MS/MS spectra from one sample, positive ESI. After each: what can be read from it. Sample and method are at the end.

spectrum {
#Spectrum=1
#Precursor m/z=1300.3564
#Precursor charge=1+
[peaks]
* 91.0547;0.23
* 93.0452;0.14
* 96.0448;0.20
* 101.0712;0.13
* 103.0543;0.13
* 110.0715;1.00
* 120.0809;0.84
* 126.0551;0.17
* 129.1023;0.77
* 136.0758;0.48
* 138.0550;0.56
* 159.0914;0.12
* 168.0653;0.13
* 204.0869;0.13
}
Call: Fragments with one fitting formula: 159.0914 C10H11N2+, 120.0809 C8H10N+, 110.0715 C5H8N3+, 103.0543 C8H7+, 101.0712 C4H9N2O+, 96.0448 C5H6NO+, 93.0452 C5H5N2+, 91.0547 C7H7+. RT 6.0 min.

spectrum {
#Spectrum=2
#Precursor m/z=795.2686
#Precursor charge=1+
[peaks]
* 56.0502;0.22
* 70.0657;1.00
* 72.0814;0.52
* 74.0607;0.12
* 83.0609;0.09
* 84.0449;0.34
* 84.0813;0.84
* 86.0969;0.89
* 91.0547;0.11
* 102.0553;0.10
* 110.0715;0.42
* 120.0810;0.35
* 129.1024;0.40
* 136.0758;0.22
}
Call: Fragments with one fitting formula: 120.0810 C8H10N+, 110.0715 C5H8N3+, 102.0553 C4H8NO2+, 91.0547 C7H7+, 86.0969 C5H12N+, 84.0813 C5H10N+, 84.0449 C4H6NO+, 83.0609 C4H7N2+, 74.0607 C3H8NO+, 72.0814 C4H10N+, 70.0657 C4H8N+, 56.0502 C3H6N+. RT 6.0 min.

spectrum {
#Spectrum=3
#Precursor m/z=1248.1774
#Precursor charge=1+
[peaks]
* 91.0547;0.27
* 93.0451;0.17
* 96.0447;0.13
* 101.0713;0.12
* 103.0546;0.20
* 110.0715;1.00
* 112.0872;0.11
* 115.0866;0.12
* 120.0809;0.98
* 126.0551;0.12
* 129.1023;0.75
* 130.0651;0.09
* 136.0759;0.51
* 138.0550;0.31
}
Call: Fragments with one fitting formula: 136.0759 C8H10NO+, 130.0651 C9H8N+, 120.0809 C8H10N+, 115.0866 C5H11N2O+, 112.0872 C5H10N3+, 110.0715 C5H8N3+, 103.0546 C8H7+, 101.0713 C4H9N2O+, 96.0447 C5H6NO+, 93.0451 C5H5N2+, 91.0547 C7H7+. RT 6.1 min.

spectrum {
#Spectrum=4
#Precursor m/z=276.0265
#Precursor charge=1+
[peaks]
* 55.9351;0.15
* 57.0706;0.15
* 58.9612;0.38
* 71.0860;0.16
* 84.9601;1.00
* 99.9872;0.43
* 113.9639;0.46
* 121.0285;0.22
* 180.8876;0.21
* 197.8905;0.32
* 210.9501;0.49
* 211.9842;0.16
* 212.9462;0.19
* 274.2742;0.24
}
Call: Reads as inorganic or metal-containing ion. (p = 0.80). RT 6.0 min.

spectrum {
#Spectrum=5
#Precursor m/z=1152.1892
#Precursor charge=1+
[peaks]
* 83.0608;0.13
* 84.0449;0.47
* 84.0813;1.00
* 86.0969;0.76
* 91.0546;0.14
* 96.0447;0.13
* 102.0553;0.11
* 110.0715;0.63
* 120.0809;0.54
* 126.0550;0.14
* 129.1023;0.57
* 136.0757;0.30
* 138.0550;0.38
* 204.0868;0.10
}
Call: Fragments with one fitting formula: 120.0809 C8H10N+, 110.0715 C5H8N3+, 102.0553 C4H8NO2+, 96.0447 C5H6NO+, 91.0546 C7H7+, 86.0969 C5H12N+, 84.0813 C5H10N+, 84.0449 C4H6NO+, 83.0608 C4H7N2+. RT 6.0 min.

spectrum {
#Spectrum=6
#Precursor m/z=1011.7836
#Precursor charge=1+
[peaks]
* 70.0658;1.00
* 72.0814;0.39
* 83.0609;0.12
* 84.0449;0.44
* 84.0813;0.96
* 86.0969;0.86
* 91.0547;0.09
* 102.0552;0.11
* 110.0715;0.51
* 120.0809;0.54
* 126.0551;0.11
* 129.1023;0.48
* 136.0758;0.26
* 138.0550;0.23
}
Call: Fragments with one fitting formula: 126.0551 C6H8NO2+, 120.0809 C8H10N+, 110.0715 C5H8N3+, 102.0552 C4H8NO2+, 91.0547 C7H7+, 86.0969 C5H12N+, 84.0813 C5H10N+, 84.0449 C4H6NO+, 83.0609 C4H7N2+, 72.0814 C4H10N+, 70.0658 C4H8N+. RT 6.0 min.

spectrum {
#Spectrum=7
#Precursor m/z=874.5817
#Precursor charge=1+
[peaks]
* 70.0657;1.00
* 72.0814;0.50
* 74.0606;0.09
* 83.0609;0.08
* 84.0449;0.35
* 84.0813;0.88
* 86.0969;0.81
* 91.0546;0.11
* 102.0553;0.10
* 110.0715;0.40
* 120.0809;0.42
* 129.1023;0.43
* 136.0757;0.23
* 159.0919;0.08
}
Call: Fragments with one fitting formula: 159.0919 C10H11N2+, 120.0809 C8H10N+, 110.0715 C5H8N3+, 102.0553 C4H8NO2+, 91.0546 C7H7+, 86.0969 C5H12N+, 84.0813 C5H10N+, 84.0449 C4H6NO+, 83.0609 C4H7N2+, 74.0606 C3H8NO+, 72.0814 C4H10N+, 70.0657 C4H8N+. RT 6.0 min.

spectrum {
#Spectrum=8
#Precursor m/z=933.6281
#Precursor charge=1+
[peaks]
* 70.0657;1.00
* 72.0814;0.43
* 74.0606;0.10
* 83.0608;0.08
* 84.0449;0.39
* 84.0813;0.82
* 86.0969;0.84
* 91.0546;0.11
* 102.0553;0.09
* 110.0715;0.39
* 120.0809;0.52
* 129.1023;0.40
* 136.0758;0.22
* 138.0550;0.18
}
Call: Fragments with one fitting formula: 120.0809 C8H10N+, 110.0715 C5H8N3+, 102.0553 C4H8NO2+, 91.0546 C7H7+, 86.0969 C5H12N+, 84.0813 C5H10N+, 84.0449 C4H6NO+, 83.0608 C4H7N2+, 74.0606 C3H8NO+, 72.0814 C4H10N+, 70.0657 C4H8N+. RT 5.9 min.

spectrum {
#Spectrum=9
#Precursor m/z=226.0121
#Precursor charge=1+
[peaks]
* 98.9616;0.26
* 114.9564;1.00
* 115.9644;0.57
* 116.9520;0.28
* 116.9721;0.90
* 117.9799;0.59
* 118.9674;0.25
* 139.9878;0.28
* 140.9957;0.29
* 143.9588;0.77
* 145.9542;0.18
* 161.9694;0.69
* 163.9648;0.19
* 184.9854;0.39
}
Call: Reads as inorganic or metal-containing ion. (p = 0.80). RT 5.8 min.

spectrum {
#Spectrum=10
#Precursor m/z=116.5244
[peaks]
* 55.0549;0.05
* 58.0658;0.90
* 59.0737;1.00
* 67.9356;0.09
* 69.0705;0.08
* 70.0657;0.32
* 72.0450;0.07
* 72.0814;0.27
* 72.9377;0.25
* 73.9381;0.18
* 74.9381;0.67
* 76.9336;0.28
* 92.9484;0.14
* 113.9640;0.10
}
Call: Not annotated. RT 6.0 min.

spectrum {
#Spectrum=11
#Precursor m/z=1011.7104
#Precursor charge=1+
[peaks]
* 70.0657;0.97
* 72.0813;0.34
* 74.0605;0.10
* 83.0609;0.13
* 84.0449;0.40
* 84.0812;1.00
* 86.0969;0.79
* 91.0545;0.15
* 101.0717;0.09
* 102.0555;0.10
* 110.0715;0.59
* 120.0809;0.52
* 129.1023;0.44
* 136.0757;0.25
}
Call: Fragments with one fitting formula: 120.0809 C8H10N+, 110.0715 C5H8N3+, 102.0555 C4H8NO2+, 101.0717 C4H9N2O+, 91.0545 C7H7+, 86.0969 C5H12N+, 84.0812 C5H10N+, 84.0449 C4H6NO+, 83.0609 C4H7N2+, 74.0605 C3H8NO+, 72.0813 C4H10N+, 70.0657 C4H8N+. RT 6.1 min.

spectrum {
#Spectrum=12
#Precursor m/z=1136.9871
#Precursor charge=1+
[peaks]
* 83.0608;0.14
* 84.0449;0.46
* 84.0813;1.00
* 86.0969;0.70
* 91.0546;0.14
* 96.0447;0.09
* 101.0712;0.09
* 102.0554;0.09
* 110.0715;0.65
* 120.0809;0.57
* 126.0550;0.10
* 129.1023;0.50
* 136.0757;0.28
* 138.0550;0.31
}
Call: Fragments with one fitting formula: 120.0809 C8H10N+, 110.0715 C5H8N3+, 102.0554 C4H8NO2+, 101.0712 C4H9N2O+, 96.0447 C5H6NO+, 91.0546 C7H7+, 86.0969 C5H12N+, 84.0813 C5H10N+, 84.0449 C4H6NO+, 83.0608 C4H7N2+. RT 6.0 min.

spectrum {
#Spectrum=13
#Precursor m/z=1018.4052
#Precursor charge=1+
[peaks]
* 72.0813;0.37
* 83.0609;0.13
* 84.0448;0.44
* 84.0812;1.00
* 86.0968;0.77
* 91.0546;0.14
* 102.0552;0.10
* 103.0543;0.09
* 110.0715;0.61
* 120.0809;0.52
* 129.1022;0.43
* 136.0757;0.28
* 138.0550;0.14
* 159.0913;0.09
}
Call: Fragments with one fitting formula: 120.0809 C8H10N+, 110.0715 C5H8N3+, 103.0543 C8H7+, 102.0552 C4H8NO2+, 91.0546 C7H7+, 86.0968 C5H12N+, 84.0812 C5H10N+, 84.0448 C4H6NO+, 83.0609 C4H7N2+, 72.0813 C4H10N+. RT 6.1 min.

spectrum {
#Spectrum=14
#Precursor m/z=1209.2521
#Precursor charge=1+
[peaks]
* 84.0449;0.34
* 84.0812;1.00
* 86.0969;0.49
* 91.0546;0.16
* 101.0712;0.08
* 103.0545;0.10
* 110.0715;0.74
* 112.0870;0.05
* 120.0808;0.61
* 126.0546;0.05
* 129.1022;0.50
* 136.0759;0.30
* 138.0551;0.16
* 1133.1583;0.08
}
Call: Fragments with one fitting formula: 136.0759 C8H10NO+, 120.0808 C8H10N+, 110.0715 C5H8N3+, 103.0545 C8H7+, 101.0712 C4H9N2O+, 91.0546 C7H7+, 86.0969 C5H12N+, 84.0812 C5H10N+, 84.0449 C4H6NO+. RT 6.2 min.

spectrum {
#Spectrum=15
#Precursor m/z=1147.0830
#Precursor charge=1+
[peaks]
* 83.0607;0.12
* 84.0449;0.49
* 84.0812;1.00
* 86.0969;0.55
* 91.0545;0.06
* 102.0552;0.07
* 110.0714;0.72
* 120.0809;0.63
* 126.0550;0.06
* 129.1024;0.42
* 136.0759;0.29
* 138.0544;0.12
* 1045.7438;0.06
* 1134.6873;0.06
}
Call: Fragments with one fitting formula: 136.0759 C8H10NO+, 120.0809 C8H10N+, 110.0714 C5H8N3+, 102.0552 C4H8NO2+, 91.0545 C7H7+, 86.0969 C5H12N+, 84.0812 C5H10N+, 84.0449 C4H6NO+, 83.0607 C4H7N2+. RT 6.2 min.

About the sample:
Instrument: Q Exactive
Method: C8 column, positive mode, Q Exactive
Run type: pooled QC
Project: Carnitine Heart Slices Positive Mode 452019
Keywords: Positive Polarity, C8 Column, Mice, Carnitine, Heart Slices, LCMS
